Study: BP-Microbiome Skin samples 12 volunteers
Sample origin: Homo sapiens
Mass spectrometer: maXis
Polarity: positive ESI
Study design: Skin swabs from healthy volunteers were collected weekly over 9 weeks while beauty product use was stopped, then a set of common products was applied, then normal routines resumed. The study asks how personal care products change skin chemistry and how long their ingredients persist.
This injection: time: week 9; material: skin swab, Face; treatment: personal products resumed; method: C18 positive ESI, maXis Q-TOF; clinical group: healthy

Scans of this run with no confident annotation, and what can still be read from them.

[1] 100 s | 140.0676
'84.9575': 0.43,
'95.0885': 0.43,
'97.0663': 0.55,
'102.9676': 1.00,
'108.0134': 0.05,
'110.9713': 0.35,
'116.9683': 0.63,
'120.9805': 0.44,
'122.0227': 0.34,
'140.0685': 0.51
Ion formula probably C5H11NNaO2+. This ion alone may not settle the call. Some main peaks are unassigned, so the spectrum may be mixed.

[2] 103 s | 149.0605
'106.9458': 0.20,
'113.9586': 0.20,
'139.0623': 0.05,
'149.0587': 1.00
Ion formula probably C9H9O2+. May be an in-source fragment.

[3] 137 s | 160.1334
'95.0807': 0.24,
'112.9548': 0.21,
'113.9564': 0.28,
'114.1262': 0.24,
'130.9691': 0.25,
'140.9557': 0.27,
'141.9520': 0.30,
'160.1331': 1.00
Ion formula probably C8H18NO2+.

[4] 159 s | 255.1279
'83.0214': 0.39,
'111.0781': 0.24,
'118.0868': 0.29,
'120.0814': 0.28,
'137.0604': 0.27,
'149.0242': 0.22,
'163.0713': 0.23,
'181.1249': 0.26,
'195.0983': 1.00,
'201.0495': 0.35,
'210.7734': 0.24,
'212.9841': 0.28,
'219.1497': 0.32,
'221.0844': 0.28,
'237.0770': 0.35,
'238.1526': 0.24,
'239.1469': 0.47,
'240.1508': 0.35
Mass differences fit HCl to 219.1497. Small ions: 120.0814 C8H10N+. Commonly read as 120.0814 (phenylalanine immonium), though other structures fit. Formula: undetermined. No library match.

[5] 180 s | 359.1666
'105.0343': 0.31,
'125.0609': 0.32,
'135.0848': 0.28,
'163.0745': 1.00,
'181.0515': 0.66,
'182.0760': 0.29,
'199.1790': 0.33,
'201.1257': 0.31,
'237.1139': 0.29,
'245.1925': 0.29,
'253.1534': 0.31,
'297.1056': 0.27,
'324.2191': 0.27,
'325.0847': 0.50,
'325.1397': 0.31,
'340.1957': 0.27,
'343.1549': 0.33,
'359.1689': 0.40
Small ions: 125.0609 C7H9O2+. Formula: undetermined. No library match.

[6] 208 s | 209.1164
'105.0689': 0.33 "C8H9+",
'121.0999': 0.42 "C9H13+",
'127.0734': 0.34,
'129.0922': 0.52 "C7H13O2+",
'131.0852': 0.34 "C10H11+",
'135.1032': 0.24,
'139.1115': 0.29 "C9H15O+",
'141.1281': 0.44,
'145.1044': 0.47,
'146.0975': 0.18,
'149.0600': 1.00 "C9H9O2+",
'149.8846': 0.18,
'162.0322': 0.28,
'167.9536': 0.55,
'191.1079': 0.45 "C12H15O2+",
'191.1538': 0.34,
'201.0524': 0.05,
'209.1201': 0.37
Ion formula probably C12H17O3+.
Chance of each structure for C12H16O3 [M+H]+: Oudenone, CCCC1CCC(=C2C(=O)CCC2=O)O1 0.30 | none of these 0.70

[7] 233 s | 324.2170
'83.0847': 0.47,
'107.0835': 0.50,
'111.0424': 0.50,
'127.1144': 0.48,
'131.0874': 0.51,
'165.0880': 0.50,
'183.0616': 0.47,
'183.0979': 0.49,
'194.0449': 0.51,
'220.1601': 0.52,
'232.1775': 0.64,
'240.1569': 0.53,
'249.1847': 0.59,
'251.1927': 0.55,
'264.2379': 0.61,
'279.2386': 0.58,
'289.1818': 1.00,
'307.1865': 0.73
Mass differences fit C2H5NO2 to 249.1847. Small ions: 83.0847 C6H11+. Formula: undetermined. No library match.

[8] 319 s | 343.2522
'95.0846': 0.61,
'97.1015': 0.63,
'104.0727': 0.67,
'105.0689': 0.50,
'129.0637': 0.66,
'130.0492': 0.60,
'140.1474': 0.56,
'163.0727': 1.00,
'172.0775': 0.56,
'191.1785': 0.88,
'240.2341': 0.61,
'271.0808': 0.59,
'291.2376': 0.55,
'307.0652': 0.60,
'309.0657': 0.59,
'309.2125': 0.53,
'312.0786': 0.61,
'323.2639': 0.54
Small ions: 97.1015 C7H13+. Formula: undetermined. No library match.

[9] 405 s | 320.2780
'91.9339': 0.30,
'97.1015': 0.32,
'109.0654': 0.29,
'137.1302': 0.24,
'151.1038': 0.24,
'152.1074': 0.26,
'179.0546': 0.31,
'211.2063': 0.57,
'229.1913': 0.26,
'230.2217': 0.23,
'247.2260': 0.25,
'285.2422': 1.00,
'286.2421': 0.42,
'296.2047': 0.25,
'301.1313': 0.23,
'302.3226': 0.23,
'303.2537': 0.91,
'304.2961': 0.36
Ion formula probably C17H38NO4+. This scan alone may not settle the call. Some main peaks are unassigned, so the spectrum may be mixed.

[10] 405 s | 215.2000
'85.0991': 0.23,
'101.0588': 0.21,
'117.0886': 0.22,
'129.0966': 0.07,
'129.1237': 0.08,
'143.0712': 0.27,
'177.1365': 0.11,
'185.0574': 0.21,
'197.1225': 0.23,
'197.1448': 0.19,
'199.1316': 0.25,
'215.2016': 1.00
Ion formula probably C13H27O2+. This scan alone may not settle the call. Some main peaks are unassigned, so the spectrum may be mixed.

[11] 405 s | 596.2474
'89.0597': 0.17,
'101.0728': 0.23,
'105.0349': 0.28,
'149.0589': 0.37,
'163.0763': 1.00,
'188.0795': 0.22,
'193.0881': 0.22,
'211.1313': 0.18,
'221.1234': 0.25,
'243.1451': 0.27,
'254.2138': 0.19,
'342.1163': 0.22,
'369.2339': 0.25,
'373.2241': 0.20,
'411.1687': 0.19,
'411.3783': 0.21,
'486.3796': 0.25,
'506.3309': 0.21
Small ions: 89.0597 C4H9O2+. Commonly read as 89.0597 (polyethylene glycol unit), though other structures fit. Formula: undetermined. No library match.

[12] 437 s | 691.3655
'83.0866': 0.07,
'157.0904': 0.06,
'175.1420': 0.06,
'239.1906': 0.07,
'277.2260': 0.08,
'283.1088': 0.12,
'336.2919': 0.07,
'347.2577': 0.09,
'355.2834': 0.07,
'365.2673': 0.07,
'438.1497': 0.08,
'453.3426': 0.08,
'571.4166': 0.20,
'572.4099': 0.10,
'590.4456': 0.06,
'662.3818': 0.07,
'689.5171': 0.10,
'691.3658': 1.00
Small ions: 83.0866 C6H11+. Formula: undetermined. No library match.

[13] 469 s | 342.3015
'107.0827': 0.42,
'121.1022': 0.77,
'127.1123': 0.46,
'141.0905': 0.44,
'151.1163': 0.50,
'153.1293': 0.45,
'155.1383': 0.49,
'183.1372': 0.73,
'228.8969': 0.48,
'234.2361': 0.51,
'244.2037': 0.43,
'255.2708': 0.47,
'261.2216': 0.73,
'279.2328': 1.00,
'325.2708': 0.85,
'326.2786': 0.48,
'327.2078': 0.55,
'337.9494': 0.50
Ion formula probably C20H40NO3+.

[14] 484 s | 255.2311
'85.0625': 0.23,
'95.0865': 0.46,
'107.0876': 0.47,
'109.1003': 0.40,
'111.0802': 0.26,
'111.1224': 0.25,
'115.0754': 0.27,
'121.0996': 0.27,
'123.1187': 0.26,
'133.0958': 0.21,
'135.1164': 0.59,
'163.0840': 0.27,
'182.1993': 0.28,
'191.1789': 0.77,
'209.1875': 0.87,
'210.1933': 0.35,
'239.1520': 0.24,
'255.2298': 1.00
The ion is C16H31O2+. Some main peaks are unassigned, so the spectrum may be mixed.

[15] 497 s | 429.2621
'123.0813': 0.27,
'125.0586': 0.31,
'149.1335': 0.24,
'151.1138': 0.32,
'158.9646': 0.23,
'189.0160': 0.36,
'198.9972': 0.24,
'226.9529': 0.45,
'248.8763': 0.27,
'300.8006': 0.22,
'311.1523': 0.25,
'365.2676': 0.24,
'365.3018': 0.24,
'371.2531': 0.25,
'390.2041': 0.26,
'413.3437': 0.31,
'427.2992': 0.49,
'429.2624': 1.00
Small ions: 149.1335 C11H17+, 123.0813 C8H11O+. Formula: undetermined. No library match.
